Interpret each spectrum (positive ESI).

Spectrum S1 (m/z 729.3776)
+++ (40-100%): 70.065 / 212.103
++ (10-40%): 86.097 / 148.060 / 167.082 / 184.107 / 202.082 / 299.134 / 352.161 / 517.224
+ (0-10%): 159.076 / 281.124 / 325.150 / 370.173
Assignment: C31H53N8O12+; most likely C31H52N8O12 as [M+H]+. No structure assigned. (p = 0.85). Retention time: 2.8 min.
Peaks: 517.224: C20H33N6O10+; 370.173: C15H24N5O6+; 212.103: C9H14N3O3+; 202.082: C7H12N3O4+; 184.107: C8H14N3O2+; 167.082: C8H11N2O2+; 159.076: C6H11N2O3+; 148.060: C5H10NO4+; 86.097: C5H12N+; 70.065: C4H8N+

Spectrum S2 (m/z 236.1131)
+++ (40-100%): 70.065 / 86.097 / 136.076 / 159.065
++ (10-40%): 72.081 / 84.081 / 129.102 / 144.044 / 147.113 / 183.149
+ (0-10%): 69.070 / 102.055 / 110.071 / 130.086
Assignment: Best ion formula, uncertain: C9H18NO6+. (p = 0.70). Retention time: 2.8 min.
Peaks: 159.065: C7H11O4+; 136.076: C8H10NO+; 130.086: C6H12NO2+; 102.055: C4H8NO2+; 86.097: C5H12N+; 84.081: C5H10N+; 72.081: C4H10N+; 70.065: C4H8N+; 69.070: C5H9+

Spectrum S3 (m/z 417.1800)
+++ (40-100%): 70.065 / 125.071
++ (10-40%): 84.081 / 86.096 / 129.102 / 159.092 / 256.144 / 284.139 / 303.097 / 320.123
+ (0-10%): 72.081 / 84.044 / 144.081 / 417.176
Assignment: By mass alone: 159.092 C10H11N2+, 144.081 C10H10N+, 129.102 C6H13N2O+, 125.071 C6H9N2O+, 86.096 C5H12N+, 84.081 C5H10N+, 84.044 C4H6NO+, 72.081 C4H10N+, 70.065 C4H8N+. Possible markers: 159.092 (tryptophan immonium), 86.096 (leucine or isoleucine immonium), 70.065 (proline immonium). Tentative formulas, best first: C17H29N4O6S+, score 0.18. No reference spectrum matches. Retention time: 2.8 min.

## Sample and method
Source given for the study: food fermentation metagenome
Instrument: Q Exactive
Preparation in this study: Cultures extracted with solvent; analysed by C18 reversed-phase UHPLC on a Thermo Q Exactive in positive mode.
Method: C18 RP-UHPLC positive, Q Exactive
Study: cheese cultures - Jan 2018
Tags: cheese, bacteria, fungi, untargeted
MassIVE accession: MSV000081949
